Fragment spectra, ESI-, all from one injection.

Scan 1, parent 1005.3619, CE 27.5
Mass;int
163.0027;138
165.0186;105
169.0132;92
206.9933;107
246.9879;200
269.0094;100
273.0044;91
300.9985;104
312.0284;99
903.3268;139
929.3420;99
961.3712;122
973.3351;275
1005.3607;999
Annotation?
Mass differences fit CH4O to 973.3351, CO2 to 961.3712.

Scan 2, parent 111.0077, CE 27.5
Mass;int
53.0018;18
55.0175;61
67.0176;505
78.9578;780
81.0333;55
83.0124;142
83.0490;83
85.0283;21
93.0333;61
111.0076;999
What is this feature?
Mass differences fit CO to 83.0124, CO2 to 67.0176.

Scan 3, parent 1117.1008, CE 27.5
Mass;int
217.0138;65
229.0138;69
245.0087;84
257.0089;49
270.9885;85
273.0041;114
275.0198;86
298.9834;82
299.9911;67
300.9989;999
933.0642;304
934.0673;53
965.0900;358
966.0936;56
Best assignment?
[M-H]- of C49H34O31; a weak lead is COC(=O)c1cc(O)c(O)c(O)c1Oc1c(O)cc2c(c1O)-c1c(cc(O)c(O)c1O)C(=O)OC1C(COC2=O)OC(OC(=O)c2cc(O)c(O)c(O)c2)C2OC(=O)c3cc(O)c(O)c(O)c3-c3c(cc(O)c(O)c3O)C(=O)OC12 or something close to it. (p = 0.51).
Annotated peaks: 965.0900: C42H29O27- (C7H4O4 lost); 933.0642: C41H25O26- (C8H8O5 lost); 275.0198: C13H7O7-

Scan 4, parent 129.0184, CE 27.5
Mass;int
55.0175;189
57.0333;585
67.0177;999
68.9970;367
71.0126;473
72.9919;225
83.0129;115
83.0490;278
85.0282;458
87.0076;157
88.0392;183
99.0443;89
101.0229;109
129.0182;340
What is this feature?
Mass differences fit C2H2O to 87.0076, CO2 to 85.0282, C2H4O2 to 68.9970, C2H2O3 to 55.0175.

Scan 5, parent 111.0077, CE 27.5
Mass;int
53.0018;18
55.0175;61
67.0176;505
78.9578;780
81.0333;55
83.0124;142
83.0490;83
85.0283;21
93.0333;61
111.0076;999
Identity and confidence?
Mass differences fit CO to 83.0124, CO2 to 67.0176.

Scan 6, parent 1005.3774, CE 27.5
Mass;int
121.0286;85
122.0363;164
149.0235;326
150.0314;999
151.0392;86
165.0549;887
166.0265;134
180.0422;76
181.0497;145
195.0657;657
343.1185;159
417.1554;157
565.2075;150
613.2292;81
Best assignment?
Low-mass fragments fit 166.0265 C6H4N3O3-, 150.0314 C6H4N3O2-, 122.0363 C5H4N3O-.

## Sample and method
Organism listed for the study: Triadica sebifera
MS platform: Q Exactive
Data set: Reference metabolome of Triadica sebifera, several tissues, redundant spectra removed
